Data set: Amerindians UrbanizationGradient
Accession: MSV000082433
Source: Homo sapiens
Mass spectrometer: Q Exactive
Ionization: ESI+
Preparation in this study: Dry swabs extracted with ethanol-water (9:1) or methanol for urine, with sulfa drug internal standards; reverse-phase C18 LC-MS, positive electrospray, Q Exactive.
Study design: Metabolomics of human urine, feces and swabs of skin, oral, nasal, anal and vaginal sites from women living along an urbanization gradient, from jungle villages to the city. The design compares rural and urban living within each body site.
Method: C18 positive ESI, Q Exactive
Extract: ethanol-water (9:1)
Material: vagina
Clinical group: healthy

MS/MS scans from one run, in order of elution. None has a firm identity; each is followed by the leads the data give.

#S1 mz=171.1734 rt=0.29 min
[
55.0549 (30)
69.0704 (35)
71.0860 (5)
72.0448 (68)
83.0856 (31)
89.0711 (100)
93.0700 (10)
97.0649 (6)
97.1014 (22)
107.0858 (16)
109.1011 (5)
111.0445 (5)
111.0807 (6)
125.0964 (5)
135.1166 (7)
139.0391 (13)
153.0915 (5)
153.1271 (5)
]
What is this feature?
Ion C11H23O+, likely [M+H]+ of C11H22O; structure open.

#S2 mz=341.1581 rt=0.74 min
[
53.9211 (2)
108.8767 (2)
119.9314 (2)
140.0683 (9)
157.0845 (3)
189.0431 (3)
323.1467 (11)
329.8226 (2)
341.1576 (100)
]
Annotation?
Mass differences fit H2O to 323.1467. Tentative formulas, best first: C16H22N4NaO3+ (score 0.12, explains 63%).

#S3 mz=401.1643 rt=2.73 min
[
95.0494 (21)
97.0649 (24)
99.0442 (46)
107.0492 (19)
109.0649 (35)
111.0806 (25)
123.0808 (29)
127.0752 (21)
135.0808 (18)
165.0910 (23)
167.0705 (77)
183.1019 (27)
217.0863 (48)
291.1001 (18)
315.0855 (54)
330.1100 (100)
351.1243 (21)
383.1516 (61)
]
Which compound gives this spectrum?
Tentative formulas, best first: C20H22FN4O4+ (score 0.58, explains 94%). The first would be C20H21FN4O4 as [M+H]+. Assuming C20H22FN4O4+: fragment formulas: 383.1516 C20H20FN4O3+, 351.1243 C19H16FN4O2+, 183.1019 C10H15O3+, 167.0705 C9H11O3+, 165.0910 C10H13O2+, 127.0752 C7H11O2+, 111.0806 C7H11O+, 109.0649 C7H9O+, 107.0492 C7H7O+, 99.0442 C5H7O2+, 97.0649 C6H9O+, 95.0494 C6H7O+.

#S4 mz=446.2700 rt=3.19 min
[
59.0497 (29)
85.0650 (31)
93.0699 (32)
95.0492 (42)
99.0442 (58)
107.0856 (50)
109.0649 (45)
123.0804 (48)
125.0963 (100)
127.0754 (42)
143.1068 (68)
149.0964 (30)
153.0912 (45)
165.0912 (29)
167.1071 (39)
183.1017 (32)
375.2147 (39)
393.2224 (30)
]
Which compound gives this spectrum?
By mass alone: 107.0856 C8H11+, 93.0699 C7H9+, 59.0497 C3H7O+. Tentative formulas, best first: C29H36NO3+ (score 0.43, explains 95%); C26H40NO3S+ (score 0.13, explains 96%).

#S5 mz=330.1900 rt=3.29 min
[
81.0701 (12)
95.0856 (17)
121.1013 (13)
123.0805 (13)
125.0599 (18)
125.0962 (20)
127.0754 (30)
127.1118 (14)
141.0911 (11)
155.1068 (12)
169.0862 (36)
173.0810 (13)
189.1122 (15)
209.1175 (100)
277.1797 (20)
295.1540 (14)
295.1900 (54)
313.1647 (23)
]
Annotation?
Ion C16H28NO6+, likely [M+NH4]+ of C16H24O6; structure open.
Peak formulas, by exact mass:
  81.0701 C6H9+
  95.0856 C7H11+
  125.0599 C7H9O2+
  127.0754 C7H11O2+
  127.1118 C8H15O+
  141.0911 C8H13O2+
  155.1068 C9H15O2+
  169.0862 C9H13O3+
  173.0810 C8H13O4+
  189.1122 C9H17O4+
  209.1175 C12H17O3+
  295.1540 C16H23O5+ (loss of H2O + NH3)
  313.1647 C16H25O6+ (loss of NH3)

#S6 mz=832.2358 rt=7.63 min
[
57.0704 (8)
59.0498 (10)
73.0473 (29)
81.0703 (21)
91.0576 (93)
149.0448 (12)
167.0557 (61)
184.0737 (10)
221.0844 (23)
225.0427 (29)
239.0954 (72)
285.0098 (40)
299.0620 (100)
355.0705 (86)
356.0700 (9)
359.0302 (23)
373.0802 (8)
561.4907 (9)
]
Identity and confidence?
Reads as siloxane background ion.

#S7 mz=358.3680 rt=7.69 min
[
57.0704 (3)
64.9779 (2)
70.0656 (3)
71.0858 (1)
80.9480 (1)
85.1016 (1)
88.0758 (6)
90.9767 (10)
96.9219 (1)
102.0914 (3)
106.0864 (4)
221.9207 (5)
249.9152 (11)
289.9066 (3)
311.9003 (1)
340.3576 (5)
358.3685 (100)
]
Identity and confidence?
The ion is C22H48NO2+.
